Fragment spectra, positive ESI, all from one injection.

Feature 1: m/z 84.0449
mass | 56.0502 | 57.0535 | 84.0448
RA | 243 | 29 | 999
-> Tentative composition C4H6NO+. Eluted at 8.6 min.
Annotated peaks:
84.0448: precursor
56.0502: C3H6N+ (loss of CO)

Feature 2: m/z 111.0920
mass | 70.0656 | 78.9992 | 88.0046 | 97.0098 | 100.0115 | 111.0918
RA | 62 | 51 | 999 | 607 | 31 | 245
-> Ion formula C6H11N2+; adduct and structure open. This scan alone may not settle the call. Much of the strong signal is not assigned to this ion. Eluted at 8.6 min.

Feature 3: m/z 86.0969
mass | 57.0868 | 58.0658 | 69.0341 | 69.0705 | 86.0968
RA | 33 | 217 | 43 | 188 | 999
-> Likely formula C5H11N ([M+H]+, ion C5H12N+). Eluted at 8.7 min.
Possible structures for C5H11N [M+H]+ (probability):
Piperidine, C1CCNCC1, p=40%
3-methylbutan-1-imine, CC(C)CC=N, p=10%
2-methylbutan-1-imine, CCC(C)C=N, p=4%
not listed, p=46%
Annotated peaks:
86.0968: precursor
69.0705: C5H9+ (loss of NH3)
58.0658: C3H8N+ (loss of C2H4)

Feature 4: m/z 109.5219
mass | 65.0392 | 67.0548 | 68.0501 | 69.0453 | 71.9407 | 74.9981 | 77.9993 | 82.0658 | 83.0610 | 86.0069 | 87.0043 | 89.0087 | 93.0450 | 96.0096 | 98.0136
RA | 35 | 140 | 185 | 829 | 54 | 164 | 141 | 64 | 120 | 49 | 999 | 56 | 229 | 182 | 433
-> Unassigned. Eluted at 8.7 min.

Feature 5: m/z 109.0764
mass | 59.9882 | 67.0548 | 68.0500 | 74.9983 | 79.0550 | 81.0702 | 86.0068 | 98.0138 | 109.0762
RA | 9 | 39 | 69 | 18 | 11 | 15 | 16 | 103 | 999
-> Ion formula C6H9N2+; adduct and structure open. Eluted at 8.7 min.

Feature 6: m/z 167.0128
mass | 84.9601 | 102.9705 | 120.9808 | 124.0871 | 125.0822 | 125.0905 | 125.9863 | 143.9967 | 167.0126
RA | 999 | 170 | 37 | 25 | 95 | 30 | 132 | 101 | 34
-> Likely inorganic or metal-containing ion. Eluted at 8.8 min.

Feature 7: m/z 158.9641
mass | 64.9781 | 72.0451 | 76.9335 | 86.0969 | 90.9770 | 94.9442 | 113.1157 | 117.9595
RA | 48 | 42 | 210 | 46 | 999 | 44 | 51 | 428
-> Likely inorganic or metal-containing ion. Eluted at 8.8 min.

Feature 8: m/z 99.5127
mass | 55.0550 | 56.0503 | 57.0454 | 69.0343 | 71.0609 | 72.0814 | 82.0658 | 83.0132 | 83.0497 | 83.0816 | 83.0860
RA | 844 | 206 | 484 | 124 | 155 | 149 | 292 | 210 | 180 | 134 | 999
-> Unknown. Eluted at 8.8 min.

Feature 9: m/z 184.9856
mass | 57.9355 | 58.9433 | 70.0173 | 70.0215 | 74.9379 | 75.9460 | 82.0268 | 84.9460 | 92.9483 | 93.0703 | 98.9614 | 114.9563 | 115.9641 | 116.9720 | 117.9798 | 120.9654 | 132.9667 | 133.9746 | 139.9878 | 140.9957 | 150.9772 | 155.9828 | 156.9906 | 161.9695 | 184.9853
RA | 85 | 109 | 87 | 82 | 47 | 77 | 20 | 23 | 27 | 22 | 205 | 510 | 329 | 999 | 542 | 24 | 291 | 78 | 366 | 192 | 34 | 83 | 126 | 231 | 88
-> Likely inorganic or metal-containing ion. Eluted at 8.8 min.

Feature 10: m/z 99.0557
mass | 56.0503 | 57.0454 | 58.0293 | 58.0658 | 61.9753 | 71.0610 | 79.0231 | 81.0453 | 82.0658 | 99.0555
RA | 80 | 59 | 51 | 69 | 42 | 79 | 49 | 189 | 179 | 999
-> Likely formula C4H6N2O ([M+H]+, ion C4H7N2O+). Eluted at 8.8 min.
Annotated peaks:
99.0555: precursor
81.0453: C4H5N2+ (loss of H2O)
71.0610: C3H7N2+ (loss of CO)
58.0293: C2H4NO+ (loss of C2H3N)
57.0454: C2H5N2+ (loss of C2H2O)
56.0503: C3H6N+ (loss of HNCO)

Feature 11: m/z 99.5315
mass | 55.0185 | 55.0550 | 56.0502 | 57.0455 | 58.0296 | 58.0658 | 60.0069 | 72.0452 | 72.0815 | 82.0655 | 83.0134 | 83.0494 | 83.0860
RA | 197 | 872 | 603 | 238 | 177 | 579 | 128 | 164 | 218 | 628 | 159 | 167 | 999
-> No confident match or formula. Eluted at 8.8 min.

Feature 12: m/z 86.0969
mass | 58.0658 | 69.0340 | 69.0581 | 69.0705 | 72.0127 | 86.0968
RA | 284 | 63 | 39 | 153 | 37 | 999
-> Tentative composition C5H12N+. Eluted at 8.9 min.
Possible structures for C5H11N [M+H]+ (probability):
2-ethyl-3-methylaziridine, CCC1NC1C, p=14%
not listed, p=86%
Annotated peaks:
86.0968: precursor
69.0705: C5H9+ (loss of NH3)
58.0658: C3H8N+ (loss of C2H4)

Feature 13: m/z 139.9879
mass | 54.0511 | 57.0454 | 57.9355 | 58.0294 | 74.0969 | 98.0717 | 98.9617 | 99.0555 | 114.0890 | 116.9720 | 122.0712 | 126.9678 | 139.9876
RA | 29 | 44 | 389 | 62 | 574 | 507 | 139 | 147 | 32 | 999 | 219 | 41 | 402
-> No confident match or formula. Eluted at 8.9 min.

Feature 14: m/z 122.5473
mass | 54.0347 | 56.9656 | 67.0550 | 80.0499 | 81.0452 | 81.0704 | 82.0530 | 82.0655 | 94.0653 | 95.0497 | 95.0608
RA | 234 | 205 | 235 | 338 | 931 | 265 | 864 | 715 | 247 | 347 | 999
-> Unassigned. Eluted at 8.9 min.

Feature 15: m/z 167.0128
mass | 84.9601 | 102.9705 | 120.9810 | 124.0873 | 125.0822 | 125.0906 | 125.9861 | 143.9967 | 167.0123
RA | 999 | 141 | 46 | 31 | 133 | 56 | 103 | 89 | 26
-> Likely inorganic or metal-containing ion. Eluted at 8.9 min.

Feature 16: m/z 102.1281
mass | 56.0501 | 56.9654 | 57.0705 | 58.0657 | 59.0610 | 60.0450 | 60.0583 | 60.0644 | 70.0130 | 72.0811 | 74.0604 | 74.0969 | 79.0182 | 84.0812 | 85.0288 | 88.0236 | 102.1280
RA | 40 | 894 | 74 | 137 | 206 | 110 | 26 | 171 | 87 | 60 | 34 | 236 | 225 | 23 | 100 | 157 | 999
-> Tentative composition C6H16N+. Much of the strong signal is not assigned to this ion. Eluted at 8.9 min.

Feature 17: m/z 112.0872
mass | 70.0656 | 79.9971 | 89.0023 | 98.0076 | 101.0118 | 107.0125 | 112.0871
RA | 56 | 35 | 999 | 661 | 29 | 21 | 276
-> Likely formula C5H9N3 ([M+H]+, ion C5H10N3+). Much of the strong signal is not assigned to this ion. Eluted at 9.0 min.

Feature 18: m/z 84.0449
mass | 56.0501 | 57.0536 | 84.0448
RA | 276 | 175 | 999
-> Likely formula C4H5NO ([M+H]+, ion C4H6NO+). This scan alone may not settle the call. Eluted at 9.0 min.
Annotated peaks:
84.0448: precursor
56.0501: C3H6N+ (loss of CO)

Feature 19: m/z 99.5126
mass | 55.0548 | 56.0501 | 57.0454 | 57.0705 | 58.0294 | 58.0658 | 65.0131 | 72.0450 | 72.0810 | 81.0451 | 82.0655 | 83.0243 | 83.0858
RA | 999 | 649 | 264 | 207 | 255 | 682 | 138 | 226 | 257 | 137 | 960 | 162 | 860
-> No confident match or formula. Eluted at 9.0 min.

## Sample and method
Mass spectrometer: Q Exactive Plus
Study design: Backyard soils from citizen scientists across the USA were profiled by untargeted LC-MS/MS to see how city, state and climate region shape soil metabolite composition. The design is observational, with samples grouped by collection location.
Material: backyard soil
Setting: city: Hummelstown
Extract: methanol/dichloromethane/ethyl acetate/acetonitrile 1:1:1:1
State: PA
Method: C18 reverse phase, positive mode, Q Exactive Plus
Title: Universtiy of Oklahoma USA soils 2019
Keywords: soil, citizen science
Accession: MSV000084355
